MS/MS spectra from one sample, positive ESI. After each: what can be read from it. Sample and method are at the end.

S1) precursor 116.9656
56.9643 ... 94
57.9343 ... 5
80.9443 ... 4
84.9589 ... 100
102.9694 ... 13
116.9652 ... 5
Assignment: Likely inorganic or metal-containing ion. Confidence 0.80. Retention time: 68 s.

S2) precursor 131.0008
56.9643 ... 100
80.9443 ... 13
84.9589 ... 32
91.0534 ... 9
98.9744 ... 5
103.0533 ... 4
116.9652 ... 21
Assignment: Likely calcium adduct ion: CaC3H7O3+. Confidence 0.85. Retention time: 69 s.

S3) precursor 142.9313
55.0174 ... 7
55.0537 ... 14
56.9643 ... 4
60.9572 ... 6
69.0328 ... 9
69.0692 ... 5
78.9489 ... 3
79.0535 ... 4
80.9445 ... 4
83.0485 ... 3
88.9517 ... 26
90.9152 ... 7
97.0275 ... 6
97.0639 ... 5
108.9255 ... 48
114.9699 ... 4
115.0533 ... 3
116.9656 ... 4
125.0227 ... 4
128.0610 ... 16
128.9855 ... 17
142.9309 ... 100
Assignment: No confident match or formula. Retention time: 66 s.

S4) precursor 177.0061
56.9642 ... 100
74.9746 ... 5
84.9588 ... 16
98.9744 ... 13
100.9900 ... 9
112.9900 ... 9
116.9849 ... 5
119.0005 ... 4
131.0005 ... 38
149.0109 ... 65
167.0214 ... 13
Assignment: Likely calcium adduct ion: CaC4H9O5+. Confidence 0.97. Retention time: 68 s.

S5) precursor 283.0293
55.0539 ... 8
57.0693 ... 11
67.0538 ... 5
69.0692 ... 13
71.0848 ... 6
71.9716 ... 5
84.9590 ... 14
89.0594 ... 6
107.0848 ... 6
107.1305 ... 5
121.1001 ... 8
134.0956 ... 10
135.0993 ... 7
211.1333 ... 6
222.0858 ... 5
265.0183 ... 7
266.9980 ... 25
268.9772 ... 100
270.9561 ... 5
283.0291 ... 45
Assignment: Likely inorganic or metal-containing ion. This scan alone may not settle the call. Confidence 0.78. Retention time: 66 s.

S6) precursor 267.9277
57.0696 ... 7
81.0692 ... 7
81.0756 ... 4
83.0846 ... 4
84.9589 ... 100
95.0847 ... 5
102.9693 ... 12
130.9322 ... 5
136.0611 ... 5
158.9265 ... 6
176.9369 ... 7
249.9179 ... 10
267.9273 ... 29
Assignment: Likely inorganic or metal-containing ion. Confidence 0.80. Retention time: 72 s.

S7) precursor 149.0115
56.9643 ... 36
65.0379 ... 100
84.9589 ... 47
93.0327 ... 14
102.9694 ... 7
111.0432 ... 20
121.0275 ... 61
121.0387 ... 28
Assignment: Unassigned. Retention time: 68 s.

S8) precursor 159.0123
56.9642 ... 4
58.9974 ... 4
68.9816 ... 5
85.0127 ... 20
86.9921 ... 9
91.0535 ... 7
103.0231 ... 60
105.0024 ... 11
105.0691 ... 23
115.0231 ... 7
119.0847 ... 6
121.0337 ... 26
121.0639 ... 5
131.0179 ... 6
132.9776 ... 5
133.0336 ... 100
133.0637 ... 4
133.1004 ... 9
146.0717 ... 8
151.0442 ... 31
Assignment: Precursor loses C2H2O3 to 85.0127. Retention time: 68 s.

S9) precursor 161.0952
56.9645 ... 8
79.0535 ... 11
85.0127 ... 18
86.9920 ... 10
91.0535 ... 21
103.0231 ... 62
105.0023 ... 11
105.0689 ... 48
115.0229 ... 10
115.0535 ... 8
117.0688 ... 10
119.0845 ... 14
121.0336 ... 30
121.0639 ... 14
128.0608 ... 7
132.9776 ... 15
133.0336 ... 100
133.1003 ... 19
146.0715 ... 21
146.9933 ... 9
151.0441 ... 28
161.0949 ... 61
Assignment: Composition C11H13O+; not identified further. Some main peaks are unassigned, so the spectrum may be mixed. Retention time: 67 s.

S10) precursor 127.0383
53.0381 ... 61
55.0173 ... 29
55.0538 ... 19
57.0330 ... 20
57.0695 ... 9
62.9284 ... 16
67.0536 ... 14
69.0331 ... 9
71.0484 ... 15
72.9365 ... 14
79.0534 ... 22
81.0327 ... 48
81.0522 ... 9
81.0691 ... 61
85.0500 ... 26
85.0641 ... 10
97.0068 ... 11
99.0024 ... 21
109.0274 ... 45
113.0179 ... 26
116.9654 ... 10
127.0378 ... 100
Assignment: Composition C6H7O3+; not identified further. Confidence 1.00. Retention time: 72 s.
Peaks: 53.0381: C4H5+ (C2H2O3 lost) | 55.0173: C3H3O+ (C3H4O2 lost) | 55.0538: C4H7+ (C2O3 lost) | 57.0330: C3H5O+ (C3H2O2 lost) | 69.0331: C4H5O+ (C2H2O2 lost) | 71.0484: C4H7O+ (C2O2 lost) | 81.0327: C5H5O+ (CH2O2 lost) | 109.0274: C6H5O2+ (H2O lost) | 127.0378: C6H7O3+ precursor

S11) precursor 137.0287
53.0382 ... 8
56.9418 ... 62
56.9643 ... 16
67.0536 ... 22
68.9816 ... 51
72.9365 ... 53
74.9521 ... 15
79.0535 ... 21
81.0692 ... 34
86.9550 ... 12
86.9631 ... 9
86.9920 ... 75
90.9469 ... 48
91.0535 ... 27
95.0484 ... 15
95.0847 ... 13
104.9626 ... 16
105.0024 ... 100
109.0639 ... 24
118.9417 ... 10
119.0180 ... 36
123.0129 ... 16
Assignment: Precursor loses H2O to 119.0180, CH4O to 105.0024. Fragments with one fitting formula: 91.0535 C7H7+. Retention time: 72 s.

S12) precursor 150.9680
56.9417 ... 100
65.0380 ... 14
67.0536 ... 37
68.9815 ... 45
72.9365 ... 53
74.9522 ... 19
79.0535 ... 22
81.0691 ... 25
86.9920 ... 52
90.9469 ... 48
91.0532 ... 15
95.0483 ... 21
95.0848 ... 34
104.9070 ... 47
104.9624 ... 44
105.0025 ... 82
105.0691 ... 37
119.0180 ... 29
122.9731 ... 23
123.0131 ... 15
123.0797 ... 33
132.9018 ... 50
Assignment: Likely iron adduct ion: FeC2H7O4+. Confidence 0.97. Retention time: 69 s.

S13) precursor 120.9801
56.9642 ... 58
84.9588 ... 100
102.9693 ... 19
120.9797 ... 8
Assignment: Likely calcium adduct ion: CaCH5O4+. Confidence 0.56. Retention time: 67 s.

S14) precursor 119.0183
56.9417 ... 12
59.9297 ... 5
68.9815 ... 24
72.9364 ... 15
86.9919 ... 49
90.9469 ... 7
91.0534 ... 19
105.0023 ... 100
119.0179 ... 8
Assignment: Likely magnesium adduct ion: MgC2H7O4+. Confidence 0.87. Retention time: 69 s.

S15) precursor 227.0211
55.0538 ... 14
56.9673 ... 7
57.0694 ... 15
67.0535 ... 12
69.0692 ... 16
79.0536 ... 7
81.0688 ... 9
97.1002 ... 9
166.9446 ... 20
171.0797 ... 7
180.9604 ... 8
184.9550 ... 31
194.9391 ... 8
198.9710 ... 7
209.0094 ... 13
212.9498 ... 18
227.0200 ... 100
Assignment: Precursor loses H2O to 209.0094. Fragments with one fitting formula: 79.0536 C6H7+, 69.0692 C5H9+, 67.0535 C5H7+, 57.0694 C4H9+, 55.0538 C4H7+. Retention time: 72 s.

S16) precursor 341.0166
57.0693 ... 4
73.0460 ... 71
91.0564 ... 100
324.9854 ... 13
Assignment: Likely metal adduct ion. Confidence 0.82. Retention time: 71 s.

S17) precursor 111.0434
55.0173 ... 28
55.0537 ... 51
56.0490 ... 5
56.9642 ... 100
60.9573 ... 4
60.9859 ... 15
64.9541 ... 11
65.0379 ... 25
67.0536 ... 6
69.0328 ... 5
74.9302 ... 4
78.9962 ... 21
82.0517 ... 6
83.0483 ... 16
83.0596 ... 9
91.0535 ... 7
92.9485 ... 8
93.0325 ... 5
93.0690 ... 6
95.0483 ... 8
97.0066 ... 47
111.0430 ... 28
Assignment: Likely formula C6H6O2 ([M+H]+, ion C6H7O2+). Retention time: 68 s.

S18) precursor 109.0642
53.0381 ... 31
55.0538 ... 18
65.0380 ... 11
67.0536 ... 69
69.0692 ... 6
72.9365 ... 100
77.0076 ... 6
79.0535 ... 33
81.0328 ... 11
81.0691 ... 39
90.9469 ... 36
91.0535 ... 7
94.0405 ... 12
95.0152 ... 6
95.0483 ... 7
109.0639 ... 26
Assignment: Likely formula C7H8O ([M+H]+, ion C7H9O+). Confidence 0.86. Retention time: 72 s.
Peaks: 53.0381: C4H5+ (C3H4O lost) | 55.0538: C4H7+ (C3H2O lost) | 65.0380: C5H5+ (C2H4O lost) | 67.0536: C5H7+ (C2H2O lost) | 79.0535: C6H7+ (CH2O lost) | 81.0328: C5H5O+ (C2H4 lost) | 81.0691: C6H9+ (CO lost) | 91.0535: C7H7+ (H2O lost) | 94.0405: C6H6O+• | 95.0483: C6H7O+ (CH2 lost) | 109.0639: C7H9O+ precursor

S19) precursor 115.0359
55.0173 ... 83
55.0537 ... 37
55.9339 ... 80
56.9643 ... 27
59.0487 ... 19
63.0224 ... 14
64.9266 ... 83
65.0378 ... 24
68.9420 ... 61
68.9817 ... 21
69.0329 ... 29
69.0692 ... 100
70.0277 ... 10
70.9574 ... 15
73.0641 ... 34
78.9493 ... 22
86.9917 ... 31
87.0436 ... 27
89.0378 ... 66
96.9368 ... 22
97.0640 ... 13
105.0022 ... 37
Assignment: Likely formula C5H6O3 ([M+H]+, ion C5H7O3+). Retention time: 69 s.

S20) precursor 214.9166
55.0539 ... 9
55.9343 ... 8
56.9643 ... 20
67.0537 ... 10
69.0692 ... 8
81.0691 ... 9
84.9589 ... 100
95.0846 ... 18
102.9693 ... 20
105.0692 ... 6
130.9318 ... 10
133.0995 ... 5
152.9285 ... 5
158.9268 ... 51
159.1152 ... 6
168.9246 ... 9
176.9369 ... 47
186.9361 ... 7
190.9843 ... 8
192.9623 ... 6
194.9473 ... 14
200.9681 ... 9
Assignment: Likely inorganic or metal-containing ion. Confidence 0.80. Retention time: 66 s.

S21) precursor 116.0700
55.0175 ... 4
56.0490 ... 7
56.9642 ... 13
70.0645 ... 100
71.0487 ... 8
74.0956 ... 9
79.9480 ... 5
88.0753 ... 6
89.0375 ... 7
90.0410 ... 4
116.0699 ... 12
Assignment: Tentatively Proline, O=C(O)C1CCCN1 (C5H9NO2, [M+H]+). Confidence 0.69. Retention time: 65 s.
Chance of each structure for C5H9NO2 [M+H]+: Proline, O=C(O)C1CCCN1 69% | other 31%
Peaks: 55.0175: C3H3O+ (C2H7NO lost) | 56.0490: C3H6N+ (C2H4O2 lost) | 70.0645: C4H8N+ (CH2O2 lost) | 71.0487: C4H7O+ (CH3NO lost) | 88.0753: C4H10NO+ (CO lost) | 116.0699: C5H10NO2+ precursor

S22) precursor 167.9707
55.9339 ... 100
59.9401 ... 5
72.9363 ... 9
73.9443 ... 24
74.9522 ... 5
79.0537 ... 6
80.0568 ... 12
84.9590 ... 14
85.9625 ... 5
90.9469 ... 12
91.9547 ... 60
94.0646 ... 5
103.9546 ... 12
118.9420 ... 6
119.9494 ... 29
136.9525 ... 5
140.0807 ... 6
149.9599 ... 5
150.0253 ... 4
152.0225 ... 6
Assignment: Likely inorganic or metal-containing ion. Confidence 0.80. Retention time: 70 s.

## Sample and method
MS platform: Orbitrap Fusion Lumos
Study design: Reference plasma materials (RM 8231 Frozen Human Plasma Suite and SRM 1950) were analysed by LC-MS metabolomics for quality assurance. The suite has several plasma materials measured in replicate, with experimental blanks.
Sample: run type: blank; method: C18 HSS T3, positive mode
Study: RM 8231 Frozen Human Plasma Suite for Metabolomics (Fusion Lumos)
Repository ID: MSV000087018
